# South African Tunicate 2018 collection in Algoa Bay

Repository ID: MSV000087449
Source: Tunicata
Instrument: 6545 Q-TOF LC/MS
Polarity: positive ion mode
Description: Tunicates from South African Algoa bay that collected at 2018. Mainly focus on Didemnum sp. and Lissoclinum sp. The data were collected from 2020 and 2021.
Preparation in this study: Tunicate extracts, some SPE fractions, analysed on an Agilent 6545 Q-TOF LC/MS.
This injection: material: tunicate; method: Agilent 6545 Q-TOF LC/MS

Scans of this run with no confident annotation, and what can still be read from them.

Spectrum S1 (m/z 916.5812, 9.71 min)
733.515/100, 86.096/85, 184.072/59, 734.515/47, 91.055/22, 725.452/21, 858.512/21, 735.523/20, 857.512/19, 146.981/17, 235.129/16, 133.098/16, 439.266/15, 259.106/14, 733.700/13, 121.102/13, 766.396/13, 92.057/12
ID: By mass alone: 91.055 C7H7+, 86.096 C5H12N+. Commonly read as 91.055 (benzyl or tropylium), though other structures fit.

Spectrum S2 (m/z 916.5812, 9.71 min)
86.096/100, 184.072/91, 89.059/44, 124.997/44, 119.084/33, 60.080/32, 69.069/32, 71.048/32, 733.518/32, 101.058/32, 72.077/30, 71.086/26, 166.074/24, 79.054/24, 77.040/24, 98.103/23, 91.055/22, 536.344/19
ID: By mass alone: 91.055 C7H7+, 89.059 C4H9O2+, 86.096 C5H12N+, 79.054 C6H7+. Commonly read as 91.055 (benzyl or tropylium), 89.059 (polyethylene glycol unit), though other structures fit.

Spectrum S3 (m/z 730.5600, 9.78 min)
643.487/100 C38H68NaO6+ (C4H9NO lost), 656.523/19, 644.484/18, 86.097/15 C5H12N+, 71.084/12, 184.073/12, 389.265/9 C22H38NaO4+, 87.099/8, 277.176/5 C15H26NaO3+, 83.048/5 C5H7O+, 657.523/5, 639.387/5, 658.528/5, 243.231/5 C15H31O2+, 714.561/4, 646.502/4, 495.353/4, 659.539/4
ID: Ion formula probably C42H77NNaO7+. This ion alone may not settle the call.

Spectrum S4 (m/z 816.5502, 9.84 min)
816.552/100 precursor, 757.475/33 C42H71NaO8P+ (C3H9N lost), 184.073/21, 633.487/20, 758.482/16, 634.490/7, 86.096/6 C5H12N+, 759.481/6, 67.053/5 C5H7+, 146.979/4, 780.552/3, 562.269/3, 98.093/3, 481.339/3, 508.338/2, 685.484/2, 654.809/2, 563.539/2
ID: Ion C45H80NNaO8P+, likely [M+Na]+ of C45H80NO8P; structure open. Class: Glycerophospholipids.

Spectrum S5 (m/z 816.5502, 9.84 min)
633.486/100, 184.073/63, 634.489/53, 86.096/38 C5H12N+, 635.498/34, 109.101/24 C8H13+, 71.048/17 C4H7O+, 636.504/12, 81.069/10 C6H9+, 757.480/10 C42H71NaO8P+ (C3H9N lost), 758.482/9, 59.048/8, 759.491/8 C42H73NaO8P+ (C3H7N lost), 95.084/8 C7H11+, 151.146/6, 145.099/6, 57.071/6 C4H9+, 84.087/6
ID: Ion C45H80NNaO8P+, likely [M+Na]+ of C45H80NO8P; structure open. Class: Glycerophospholipids.

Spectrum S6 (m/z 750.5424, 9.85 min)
184.073/100, 86.096/49 C5H12N+, 124.999/16 C2H6O4P+, 166.062/8 C5H13NO3P+, 60.082/8 C3H10N+, 104.106/5 C5H14NO+, 89.040/4, 153.139/4, 71.072/3, 59.074/3, 147.118/3, 143.083/3, 109.100/3, 185.075/2, 386.262/2
ID: Ion formula probably C43H77NO7P+.

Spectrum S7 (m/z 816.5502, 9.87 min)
633.484/100, 184.073/65, 86.097/63 C5H12N+, 634.487/50, 635.497/31, 83.085/25 C6H11+, 758.484/16 C42H72NaO8P+•, 69.070/12 C5H9+, 81.069/12, 759.488/11, 146.982/11 C2H5NaO4P+, 97.101/9 C7H13+, 636.496/9, 109.099/8, 757.476/8 C42H71NaO8P+ (C3H9N lost), 67.054/7 C5H7+, 185.076/6, 760.497/6
ID: Ion C45H80NNaO8P+, likely [M+Na]+ of C45H80NO8P; structure open. Class: Glycerophospholipids.

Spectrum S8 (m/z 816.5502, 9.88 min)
86.096/100 C5H12N+, 184.074/51, 95.085/46 C7H11+, 109.100/32 C8H13+, 81.069/28 C6H9+, 146.980/24, 69.070/22 C5H9+, 71.049/18 C4H7O+, 71.073/15, 57.071/15 C4H9+, 67.054/14 C5H7+, 55.054/12 C4H7+, 79.054/10 C6H7+, 73.065/10 C4H9O+, 60.083/9, 111.116/8 C8H15+, 71.085/8 C5H11+, 634.483/7
ID: Ion formula probably C45H80NNaO8P+.

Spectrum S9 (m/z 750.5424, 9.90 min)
184.073/100, 750.541/23 precursor, 86.096/6 C5H12N+, 185.077/6, 104.107/5 C5H14NO+, 604.463/4, 715.474/4, 247.095/2, 323.207/2
ID: Ion formula probably C43H77NO7P+.

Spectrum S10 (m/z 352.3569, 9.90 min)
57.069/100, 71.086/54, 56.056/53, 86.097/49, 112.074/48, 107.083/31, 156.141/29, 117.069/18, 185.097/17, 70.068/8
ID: Composition C23H46NO+; not identified further. This scan alone may not settle the call.

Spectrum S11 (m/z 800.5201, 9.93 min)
184.073/100, 86.096/41 C5H12N+, 125.000/27 C2H6O4P+, 79.053/15, 146.980/12, 95.084/11, 60.082/10 C3H10N+, 133.105/9, 211.204/9 C14H27O+, 81.069/9, 129.054/9 C6H9O3+, 72.080/8 C4H10N+, 101.059/8 C5H9O2+, 172.124/8, 71.085/7 C5H11+, 121.066/7 C8H9O+, 251.177/7 C12H28O3P+, 163.015/7 C5H8O4P+
ID: Ion formula probably C46H75NO8P+. Class: Glycerophospholipids.

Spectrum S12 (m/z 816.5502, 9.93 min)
816.551/100 precursor, 757.475/31 C42H71NaO8P+ (C3H9N lost), 758.480/15, 86.097/14 C5H12N+, 633.484/14, 184.074/12, 759.484/6, 760.499/3, 634.489/3, 635.489/3, 155.084/2, 113.058/2 C4H10NaO2+, 685.511/2, 89.042/2, 752.234/2, 699.582/2, 766.565/1, 355.239/1
ID: Ion formula probably C45H80NNaO8P+.

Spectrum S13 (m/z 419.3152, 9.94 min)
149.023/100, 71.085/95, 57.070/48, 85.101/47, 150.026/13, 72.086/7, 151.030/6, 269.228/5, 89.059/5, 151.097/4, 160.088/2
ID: Tentative formulas, best first: C26H43O4+, score 0.87. Under C26H43O4+: assigned ions: 149.023 C8H5O3+, 85.101 C6H13+, 71.085 C5H11+, 57.070 C4H9+. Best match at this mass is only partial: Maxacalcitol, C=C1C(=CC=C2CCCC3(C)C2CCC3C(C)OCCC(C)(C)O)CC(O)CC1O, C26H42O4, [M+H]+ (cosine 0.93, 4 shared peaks).

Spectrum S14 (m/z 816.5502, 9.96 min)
816.552/100 precursor, 758.479/18, 757.481/17 C42H71NaO8P+ (C3H9N lost), 633.483/11, 184.073/7, 759.482/6, 81.069/5, 86.097/5 C5H12N+, 69.068/4, 634.492/4, 67.055/3, 221.227/3 C16H29+, 89.060/3, 163.099/2 C10H13NO+•, 228.201/2, 390.282/2, 475.403/2, 563.470/2
ID: Ion formula probably C45H80NNaO8P+. Class: Glycerophospholipids.

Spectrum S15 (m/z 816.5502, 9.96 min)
633.484/100, 634.486/55, 86.097/55 C5H12N+, 184.073/29, 146.982/26 C2H5NaO4P+, 635.495/18, 81.070/17 C6H9+, 759.493/14 C42H73NaO8P+ (C3H7N lost), 758.477/14, 757.473/13, 83.085/11 C6H11+, 123.114/11, 57.071/10 C4H9+, 95.085/9 C7H11+, 97.101/7 C7H13+, 67.053/5 C5H7+, 109.100/5, 333.276/5 C20H38NaO2+
ID: Ion C45H80NNaO8P+, likely [M+Na]+ of C45H80NO8P; structure open. Class: Glycerophospholipids.

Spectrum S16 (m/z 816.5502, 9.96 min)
86.096/100 C5H12N+, 184.073/92, 146.980/84, 95.085/61 C7H11+, 67.053/60 C5H7+, 55.055/51 C4H7+, 71.049/44 C4H7O+, 81.069/41 C6H9+, 83.085/28 C6H11+, 91.054/25 C7H7+, 69.070/25 C5H9+, 70.073/23, 633.475/21, 107.084/20, 60.080/20, 131.086/18 C10H11+, 59.049/15 C3H7O+, 57.069/15 C4H9+
ID: Ion formula probably C45H80NNaO8P+. Class: Glycerophospholipids. This scan alone may not settle the call.

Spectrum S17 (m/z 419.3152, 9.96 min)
149.022/100, 71.085/54 C5H11+, 57.070/48 C4H9+, 85.101/11 C6H13+, 150.027/10, 121.028/5 C7H5O2+, 72.090/4, 149.135/4, 58.075/3
ID: Ion C26H43O4+, likely [M+H]+ of C26H42O4; structure open. Class: Benzene and substituted derivatives. This scan alone may not settle the call.
Candidates for C26H42O4 [M+H]+, with the chance of each: 0.23 Diisononyl phthalate, CC(C)CCCCCCOC(=O)c1ccccc1C(=O)OCCCCCCC(C)C; 0.08 Bis(3,5,5-trimethylhexyl) phthalate, CC(CCOC(=O)c1ccccc1C(=O)OCCC(C)CC(C)(C)C)CC(C)(C)C; 0.08 CC(C)CCCCCCCCOC(=O)c1ccccc1C(=O)OCCCCC(C)C; 0.06 CC(C)CCCCCCCOC(=O)c1ccccc1C(=O)OCCCCCC(C)C; 0.05 Octyl decyl phthalate, CCCCCCCCCCOC(=O)c1ccccc1C(=O)OCCCCCCCC; 0.50 none of these

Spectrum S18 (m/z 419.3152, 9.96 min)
149.023/100 C8H5O3+, 121.028/86 C7H5O2+, 57.070/67 C4H9+, 93.033/45 C6H5O+, 150.024/35, 65.038/32 C5H5+, 67.053/19 C5H7+, 71.084/17, 88.076/15, 93.067/12, 122.033/11, 338.279/9, 97.104/9, 117.069/9 C9H9+, 363.294/9, 153.068/7, 218.102/6
ID: [M+H]+ of C26H42O4; a weak lead is Diisononyl phthalate, CC(C)CCCCCCOC(=O)c1ccccc1C(=O)OCCCCCCC(C)C or something close to it. Class: Benzene and substituted derivatives.
Candidates for C26H42O4 [M+H]+, with the chance of each: 0.59 Diisononyl phthalate, CC(C)CCCCCCOC(=O)c1ccccc1C(=O)OCCCCCCC(C)C; 0.06 CC(C)CCCCCCCOC(=O)c1ccccc1C(=O)OCCCCCC(C)C; 0.05 Dinonyl phthalate, CCCCCCCCCOC(=O)c1ccccc1C(=O)OCCCCCCCCC; 0.05 Bis(3,5,5-trimethylhexyl) phthalate, CC(CCOC(=O)c1ccccc1C(=O)OCCC(C)CC(C)(C)C)CC(C)(C)C; 0.04 CC(C)CCCCCCCCOC(=O)c1ccccc1C(=O)OCCCCC(C)C; 0.21 none of these

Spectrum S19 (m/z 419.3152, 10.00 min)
149.022/100, 93.033/93 C6H5O+, 121.027/82 C7H5O2+, 57.070/71 C4H9+, 65.039/27 C5H5+, 150.026/14, 71.085/13 C5H11+, 58.074/13, 85.099/10, 86.104/10, 60.081/9, 70.071/9, 336.263/7
ID: Ion C26H43O4+, likely [M+H]+ of C26H42O4; structure open. Class: Benzene and substituted derivatives. This scan alone may not settle the call.

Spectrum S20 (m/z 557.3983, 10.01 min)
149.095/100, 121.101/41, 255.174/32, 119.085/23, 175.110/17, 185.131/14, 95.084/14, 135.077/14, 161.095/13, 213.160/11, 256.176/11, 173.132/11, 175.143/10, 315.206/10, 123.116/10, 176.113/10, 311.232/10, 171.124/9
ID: By mass alone: 173.132 C13H17+, 171.124 C7H15N4O+, 123.116 C9H15+, 121.101 C9H13+, 119.085 C9H11+.

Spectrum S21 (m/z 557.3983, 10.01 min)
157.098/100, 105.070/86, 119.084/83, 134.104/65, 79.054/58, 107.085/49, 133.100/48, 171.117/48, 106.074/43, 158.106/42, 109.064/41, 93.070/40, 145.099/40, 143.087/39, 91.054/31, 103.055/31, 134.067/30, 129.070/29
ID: By mass alone: 171.117 C13H15+, 129.070 C10H9+, 107.085 C8H11+, 105.070 C8H9+, 103.055 C8H7+, 93.070 C7H9+, 91.054 C7H7+, 79.054 C6H7+. Commonly read as 91.054 (benzyl or tropylium), though other structures fit.

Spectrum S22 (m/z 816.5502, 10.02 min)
86.096/100 C5H12N+, 146.982/26 C2H5NaO4P+, 95.084/24, 71.049/24 C4H7O+, 67.053/22 C5H7+, 55.054/18 C4H7+, 81.069/18 C6H9+, 71.072/14, 68.058/13, 184.071/10, 96.089/9, 57.069/9 C4H9+, 107.084/8, 119.084/7, 110.105/7, 83.084/7, 69.070/7 C5H9+, 145.100/5
ID: Ion formula probably C45H80NNaO8P+.

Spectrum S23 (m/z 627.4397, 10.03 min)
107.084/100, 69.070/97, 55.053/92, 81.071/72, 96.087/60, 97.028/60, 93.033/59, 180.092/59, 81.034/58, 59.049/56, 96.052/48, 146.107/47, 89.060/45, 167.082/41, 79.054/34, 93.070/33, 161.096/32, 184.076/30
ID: By mass alone: 93.070 C7H9+, 89.060 C4H9O2+, 81.071 C6H9+, 81.034 C5H5O+, 79.054 C6H7+, 69.070 C5H9+, 59.049 C3H7O+. Commonly read as 89.060 (polyethylene glycol unit), though other structures fit.

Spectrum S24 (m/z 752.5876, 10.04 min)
227.200/100 C14H27O2+, 184.073/27, 228.205/19, 669.502/18, 86.097/8, 71.086/7 C5H11+, 325.236/7 C19H33O4+, 199.168/4, 186.075/3, 131.070/3, 165.162/3, 229.207/3, 83.083/3, 405.225/3, 81.070/3, 267.156/2, 219.125/2, 302.159/2
ID: Likely CCCCCCCCCCCC(=O)OCCOCCOCCOCCOCCOCCOCCOCCOC(=O)CCCCCCCCCCC or a close isomer (C40H78O11, [M+NH4]+). Class: Glycerolipids.
Candidates for C40H78O11 [M+NH4]+, with the chance of each: 0.73 CCCCCCCCCCCC(=O)OCCOCCOCCOCCOCCOCCOCCOCCOC(=O)CCCCCCCCCCC; 0.27 none of these

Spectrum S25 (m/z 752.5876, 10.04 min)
227.201/100 C14H27O2+, 86.097/29, 67.053/23, 70.073/22, 95.086/21 C7H11+, 71.084/21, 57.070/20 C4H9+, 228.204/19, 184.074/12, 185.074/11, 73.027/11, 105.070/10 C8H9+, 71.049/9 C4H7O+, 61.083/9, 104.105/8, 55.054/8 C4H7+, 60.046/7, 167.104/7
ID: Ion formula probably C40H82NO11+. Class: Glycerolipids. This scan alone may not settle the call.
